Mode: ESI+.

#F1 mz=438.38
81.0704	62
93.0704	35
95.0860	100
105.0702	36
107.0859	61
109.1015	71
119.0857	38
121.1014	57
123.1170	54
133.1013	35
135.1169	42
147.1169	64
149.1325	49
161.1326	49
Fragments with one fitting formula: 161.1326 C12H17+, 149.1325 C11H17+, 123.1170 C9H15+, 119.0857 C9H11+, 109.1015 C8H13+, 107.0859 C8H11+, 105.0702 C8H9+, 95.0860 C7H11+, 93.0704 C7H9+, 81.0704 C6H9+. No confident formula. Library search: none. Retention 5.7 min.

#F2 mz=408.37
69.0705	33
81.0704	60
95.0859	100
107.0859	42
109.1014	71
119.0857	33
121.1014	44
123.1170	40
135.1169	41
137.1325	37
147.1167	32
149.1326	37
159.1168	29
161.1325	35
Tentative composition C30H47+. What was isolated is the M+1 isotope of that ion. (p = 0.69). Retention 6.0 min.

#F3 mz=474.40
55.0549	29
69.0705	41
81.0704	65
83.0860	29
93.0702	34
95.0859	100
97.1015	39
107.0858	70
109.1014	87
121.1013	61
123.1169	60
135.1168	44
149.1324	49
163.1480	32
Tentative composition C31H53O3+. What was isolated is the M+1 isotope of that ion. (p = 0.55). Retention 6.3 min.

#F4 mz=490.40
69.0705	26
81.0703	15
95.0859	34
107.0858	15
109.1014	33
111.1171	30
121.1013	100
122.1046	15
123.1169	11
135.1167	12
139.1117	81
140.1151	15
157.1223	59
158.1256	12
Fragments with one fitting formula: 157.1223 C9H17O2+, 139.1117 C9H15O+, 123.1169 C9H15+, 111.1171 C8H15+, 109.1014 C8H13+, 107.0858 C8H11+, 95.0859 C7H11+, 81.0703 C6H9+, 69.0705 C5H9+. No confident formula. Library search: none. Retention 6.3 min.

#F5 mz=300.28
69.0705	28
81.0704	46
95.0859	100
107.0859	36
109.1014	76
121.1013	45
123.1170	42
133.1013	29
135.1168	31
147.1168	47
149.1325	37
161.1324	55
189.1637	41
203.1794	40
Fragments with one fitting formula: 95.0859 C7H11+, 81.0704 C6H9+, 69.0705 C5H9+. No confident formula. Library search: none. Retention 6.0 min.

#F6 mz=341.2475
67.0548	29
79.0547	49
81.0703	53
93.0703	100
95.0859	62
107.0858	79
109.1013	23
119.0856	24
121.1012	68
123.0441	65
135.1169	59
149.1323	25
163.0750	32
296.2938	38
Fragments with one fitting formula: 149.1323 C11H17+, 123.0441 C7H7O2+, 119.0856 C9H11+, 109.1013 C8H13+, 107.0858 C8H11+, 95.0859 C7H11+, 93.0703 C7H9+, 81.0703 C6H9+, 79.0547 C6H7+, 67.0548 C5H7+. No confident formula. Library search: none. Retention 5.7 min.

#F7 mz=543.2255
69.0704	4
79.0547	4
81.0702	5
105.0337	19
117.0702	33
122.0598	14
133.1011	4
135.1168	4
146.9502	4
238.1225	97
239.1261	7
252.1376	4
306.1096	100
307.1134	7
Fragments with one fitting formula: 117.0702 C9H9+. No confident formula. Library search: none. Retention 5.7 min.

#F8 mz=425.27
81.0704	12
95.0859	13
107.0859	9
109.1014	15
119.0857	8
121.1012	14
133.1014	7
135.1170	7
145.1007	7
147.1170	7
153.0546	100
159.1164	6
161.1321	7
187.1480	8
Fragments with one fitting formula: 161.1321 C12H17+, 159.1164 C12H15+, 153.0546 C8H9O3+, 119.0857 C9H11+, 109.1014 C8H13+, 107.0859 C8H11+, 95.0859 C7H11+, 81.0704 C6H9+. No confident formula. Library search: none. Retention 5.8 min.

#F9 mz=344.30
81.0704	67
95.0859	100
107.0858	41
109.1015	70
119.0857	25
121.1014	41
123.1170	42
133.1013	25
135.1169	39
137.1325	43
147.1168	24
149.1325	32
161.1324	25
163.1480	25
Fragments with one fitting formula: 137.1325 C10H17+, 123.1170 C9H15+, 119.0857 C9H11+, 109.1015 C8H13+, 107.0858 C8H11+, 95.0859 C7H11+, 81.0704 C6H9+. No confident formula. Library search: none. Retention 6.0 min.

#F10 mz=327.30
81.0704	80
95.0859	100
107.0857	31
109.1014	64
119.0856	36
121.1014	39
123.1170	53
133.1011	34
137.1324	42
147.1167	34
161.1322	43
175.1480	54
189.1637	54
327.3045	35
Fragments with one fitting formula: 137.1324 C10H17+, 123.1170 C9H15+, 119.0856 C9H11+, 109.1014 C8H13+, 107.0857 C8H11+, 95.0859 C7H11+, 81.0704 C6H9+. No confident formula. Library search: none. Retention 6.0 min.

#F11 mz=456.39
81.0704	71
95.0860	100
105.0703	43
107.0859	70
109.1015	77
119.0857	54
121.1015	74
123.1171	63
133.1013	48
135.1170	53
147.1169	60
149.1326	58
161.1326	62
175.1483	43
Tentative composition C31H51O2+. What was isolated is the M+1 isotope of that ion. (p = 0.51). Retention 5.7 min.

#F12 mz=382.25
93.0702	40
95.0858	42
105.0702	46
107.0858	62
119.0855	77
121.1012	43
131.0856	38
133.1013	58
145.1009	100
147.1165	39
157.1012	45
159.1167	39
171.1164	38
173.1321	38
Fragments with one fitting formula: 173.1321 C13H17+, 171.1164 C13H15+, 159.1167 C12H15+, 157.1012 C12H13+, 145.1009 C11H13+, 131.0856 C10H11+, 119.0855 C9H11+, 107.0858 C8H11+, 105.0702 C8H9+, 95.0858 C7H11+, 93.0702 C7H9+. No confident formula. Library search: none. Retention 5.6 min.

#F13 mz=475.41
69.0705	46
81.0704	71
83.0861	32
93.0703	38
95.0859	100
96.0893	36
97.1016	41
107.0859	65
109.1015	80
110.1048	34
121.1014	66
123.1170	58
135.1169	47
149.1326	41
Fragments with one fitting formula: 149.1326 C11H17+, 123.1170 C9H15+, 109.1015 C8H13+, 107.0859 C8H11+, 97.1016 C7H13+, 95.0859 C7H11+, 93.0703 C7H9+, 83.0861 C6H11+, 81.0704 C6H9+, 69.0705 C5H9+. No confident formula. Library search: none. Retention 6.3 min.

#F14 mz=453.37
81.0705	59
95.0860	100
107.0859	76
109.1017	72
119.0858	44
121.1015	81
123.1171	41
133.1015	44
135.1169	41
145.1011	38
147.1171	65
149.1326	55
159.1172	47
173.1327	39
Fragments with one fitting formula: 173.1327 C13H17+, 159.1172 C12H15+, 149.1326 C11H17+, 145.1011 C11H13+, 123.1171 C9H15+, 119.0858 C9H11+, 109.1017 C8H13+, 107.0859 C8H11+, 95.0860 C7H11+, 81.0705 C6H9+. No confident formula. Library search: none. Retention 5.9 min.

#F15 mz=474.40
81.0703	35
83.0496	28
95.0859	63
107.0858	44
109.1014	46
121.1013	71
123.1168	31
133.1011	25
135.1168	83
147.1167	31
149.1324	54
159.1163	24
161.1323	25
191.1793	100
Fragments with one fitting formula: 161.1323 C12H17+, 149.1324 C11H17+, 123.1168 C9H15+, 109.1014 C8H13+, 107.0858 C8H11+, 95.0859 C7H11+, 83.0496 C5H7O+, 81.0703 C6H9+. No confident formula. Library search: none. Retention 5.6 min.

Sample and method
Source: Euphorbiaceae
Acquired on: Q-Exactive Plus
Preparation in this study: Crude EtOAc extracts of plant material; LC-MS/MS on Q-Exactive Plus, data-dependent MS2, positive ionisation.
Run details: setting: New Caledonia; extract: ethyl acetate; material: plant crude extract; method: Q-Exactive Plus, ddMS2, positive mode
Dataset: New Caledonian Euphorbiaceae part2
MassIVE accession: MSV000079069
